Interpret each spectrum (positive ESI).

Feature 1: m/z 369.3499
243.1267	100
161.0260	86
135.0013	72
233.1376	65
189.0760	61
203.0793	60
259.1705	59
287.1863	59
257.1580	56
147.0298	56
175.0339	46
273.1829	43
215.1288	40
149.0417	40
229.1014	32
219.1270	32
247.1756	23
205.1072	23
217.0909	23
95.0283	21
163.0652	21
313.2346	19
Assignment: The ion is C27H45+. This scan alone may not settle the call. Much of the strong signal is not assigned to this ion. Eluted at 27.7 min.

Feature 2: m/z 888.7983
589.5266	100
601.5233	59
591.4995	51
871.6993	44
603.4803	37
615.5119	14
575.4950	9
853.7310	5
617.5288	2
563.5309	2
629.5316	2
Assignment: Best ion formula, uncertain: C56H106NO6+. (p = 0.81). Eluted at 27.7 min.
Annotated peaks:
591.4995 C37H67O5+

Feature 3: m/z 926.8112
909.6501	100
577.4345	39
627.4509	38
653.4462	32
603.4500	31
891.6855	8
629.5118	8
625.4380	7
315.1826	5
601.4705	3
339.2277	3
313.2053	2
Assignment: Best ion formula, uncertain: C59H108NO6+. This scan alone may not settle the call. Much of the strong signal is not assigned to this ion. Eluted at 27.7 min.

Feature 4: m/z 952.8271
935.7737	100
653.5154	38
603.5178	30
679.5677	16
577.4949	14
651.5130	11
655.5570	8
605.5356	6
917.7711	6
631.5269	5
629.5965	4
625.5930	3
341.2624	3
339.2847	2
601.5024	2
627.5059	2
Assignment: The ion is C61H110NO6+. Much of the strong signal is not assigned to this ion. Eluted at 27.7 min.

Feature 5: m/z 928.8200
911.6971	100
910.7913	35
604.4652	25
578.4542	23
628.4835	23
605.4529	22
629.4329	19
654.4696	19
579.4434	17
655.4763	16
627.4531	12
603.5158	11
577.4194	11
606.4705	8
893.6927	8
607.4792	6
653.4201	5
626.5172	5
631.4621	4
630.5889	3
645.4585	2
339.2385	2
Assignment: Best ion formula, uncertain: C59H108NO6+. The selected precursor is its M+2 isotope peak. Eluted at 27.7 min.

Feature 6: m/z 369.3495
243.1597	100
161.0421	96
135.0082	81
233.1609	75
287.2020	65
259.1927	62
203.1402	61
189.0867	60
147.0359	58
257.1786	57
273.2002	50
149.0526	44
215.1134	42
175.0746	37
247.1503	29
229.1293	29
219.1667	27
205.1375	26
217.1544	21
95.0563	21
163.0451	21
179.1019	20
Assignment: The ion is C27H45+. This scan alone may not settle the call. Much of the strong signal is not assigned to this ion. Eluted at 27.8 min.

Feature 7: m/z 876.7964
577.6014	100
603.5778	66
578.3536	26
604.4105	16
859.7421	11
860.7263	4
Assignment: The ion is C55H106NO6+. This scan alone may not settle the call. Eluted at 27.8 min.

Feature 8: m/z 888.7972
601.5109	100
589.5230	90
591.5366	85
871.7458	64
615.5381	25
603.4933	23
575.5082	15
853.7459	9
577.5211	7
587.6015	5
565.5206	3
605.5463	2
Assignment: The ion is C56H106NO6+. This scan alone may not settle the call. Eluted at 27.8 min.

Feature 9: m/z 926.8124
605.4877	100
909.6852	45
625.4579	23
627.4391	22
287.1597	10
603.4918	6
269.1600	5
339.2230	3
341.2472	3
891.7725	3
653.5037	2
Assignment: Best ion formula, uncertain: C59H108NO6+. Much of the strong signal is not assigned to this ion. Eluted at 27.8 min.

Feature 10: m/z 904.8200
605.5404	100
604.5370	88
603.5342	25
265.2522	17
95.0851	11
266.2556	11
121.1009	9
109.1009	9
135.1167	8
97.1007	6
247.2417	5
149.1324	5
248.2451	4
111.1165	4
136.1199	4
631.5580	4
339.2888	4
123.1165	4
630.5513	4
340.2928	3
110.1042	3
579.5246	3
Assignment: The ion is C57H108NO6+. The selected precursor is its M+2 isotope peak. Eluted at 27.9 min.

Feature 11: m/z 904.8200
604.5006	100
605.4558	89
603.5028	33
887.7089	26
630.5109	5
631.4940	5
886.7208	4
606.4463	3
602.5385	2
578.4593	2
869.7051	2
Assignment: Best ion formula, uncertain: C57H108NO6+. The selected precursor is its M+2 isotope peak. Eluted at 27.9 min.

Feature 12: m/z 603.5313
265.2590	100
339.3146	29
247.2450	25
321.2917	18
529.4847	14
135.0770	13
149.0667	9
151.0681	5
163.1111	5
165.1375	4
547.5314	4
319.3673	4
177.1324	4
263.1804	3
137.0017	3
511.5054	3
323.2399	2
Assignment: Best ion formula, uncertain: C39H71O4+. Much of the strong signal is not assigned to this ion. Eluted at 27.9 min.

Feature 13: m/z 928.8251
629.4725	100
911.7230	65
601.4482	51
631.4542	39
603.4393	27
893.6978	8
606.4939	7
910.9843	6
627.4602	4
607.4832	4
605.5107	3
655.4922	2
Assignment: The ion is C59H110NO6+. This scan alone may not settle the call. Much of the strong signal is not assigned to this ion. Eluted at 27.9 min.

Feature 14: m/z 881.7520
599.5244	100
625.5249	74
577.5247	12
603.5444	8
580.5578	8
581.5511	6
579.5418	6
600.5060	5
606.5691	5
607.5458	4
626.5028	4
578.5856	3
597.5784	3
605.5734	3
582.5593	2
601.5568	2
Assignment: Ion C55H102NaO6+, likely [M+Na]+ of C55H102O6; structure open. Likely class: Glycerolipids. This scan alone may not settle the call. (p = 0.91). Eluted at 27.9 min.
Annotated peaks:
603.5444 C41H72NaO+
599.5244 C36H71O6+
581.5511 C37H73O4+

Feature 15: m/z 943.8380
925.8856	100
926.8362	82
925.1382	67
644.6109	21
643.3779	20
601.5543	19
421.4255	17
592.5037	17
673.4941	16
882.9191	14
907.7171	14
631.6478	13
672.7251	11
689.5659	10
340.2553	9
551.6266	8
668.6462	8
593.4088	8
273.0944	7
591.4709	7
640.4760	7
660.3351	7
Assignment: The ion is C59H111N2O6+. Another ion of the same compound would help confirm this. Eluted at 27.9 min.

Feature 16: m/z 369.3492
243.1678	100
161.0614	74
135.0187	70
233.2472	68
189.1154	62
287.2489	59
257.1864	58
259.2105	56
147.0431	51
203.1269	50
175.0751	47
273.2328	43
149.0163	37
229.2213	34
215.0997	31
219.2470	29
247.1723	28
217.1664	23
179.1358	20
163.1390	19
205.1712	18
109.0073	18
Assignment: The ion is C27H45+. This scan alone may not settle the call. Much of the strong signal is not assigned to this ion. Eluted at 27.9 min.

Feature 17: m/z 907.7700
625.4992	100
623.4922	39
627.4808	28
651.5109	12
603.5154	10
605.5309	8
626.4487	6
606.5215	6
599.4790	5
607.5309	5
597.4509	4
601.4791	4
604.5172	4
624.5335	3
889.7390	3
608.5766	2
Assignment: The ion is C57H104NaO6+. This scan alone may not settle the call. Eluted at 28.0 min.

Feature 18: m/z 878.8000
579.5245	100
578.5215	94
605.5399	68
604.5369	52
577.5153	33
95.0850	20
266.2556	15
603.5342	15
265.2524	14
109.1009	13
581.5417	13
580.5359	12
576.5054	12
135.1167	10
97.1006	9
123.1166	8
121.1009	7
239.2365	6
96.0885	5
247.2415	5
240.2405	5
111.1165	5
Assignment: Best ion formula, uncertain: C55H106NO6+. The selected precursor is its M+2 isotope peak. Eluted at 28.0 min.

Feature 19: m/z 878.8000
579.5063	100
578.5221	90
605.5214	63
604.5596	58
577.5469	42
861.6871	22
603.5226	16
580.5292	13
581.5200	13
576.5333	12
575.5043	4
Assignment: Best ion formula, uncertain: C55H106NO6+. The selected precursor is its M+2 isotope peak. Eluted at 28.0 min.

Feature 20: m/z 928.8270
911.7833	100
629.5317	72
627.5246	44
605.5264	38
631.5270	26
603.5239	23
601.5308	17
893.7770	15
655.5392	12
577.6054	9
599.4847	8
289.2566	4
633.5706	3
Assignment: Best ion formula, uncertain: C59H110NO6+. This scan alone may not settle the call. Eluted at 28.0 min.

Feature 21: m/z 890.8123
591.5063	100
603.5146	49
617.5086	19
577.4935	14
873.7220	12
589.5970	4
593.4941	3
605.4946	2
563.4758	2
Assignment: The ion is C56H108NO6+. Much of the strong signal is not assigned to this ion. Eluted at 28.1 min.

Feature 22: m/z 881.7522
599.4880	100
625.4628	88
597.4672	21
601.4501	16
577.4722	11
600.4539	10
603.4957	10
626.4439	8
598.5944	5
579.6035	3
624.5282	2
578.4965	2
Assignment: The ion is C57H101O6+. This scan alone may not settle the call. Eluted at 28.1 min.

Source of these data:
Source: Homo sapiens
MS platform: LTQ Velos ETD
This injection: method: LC-MS/MS lipidomics, positive mode; material: blood plasma; clinical group: undiagnosed disease network participant (proband or relative)
Project: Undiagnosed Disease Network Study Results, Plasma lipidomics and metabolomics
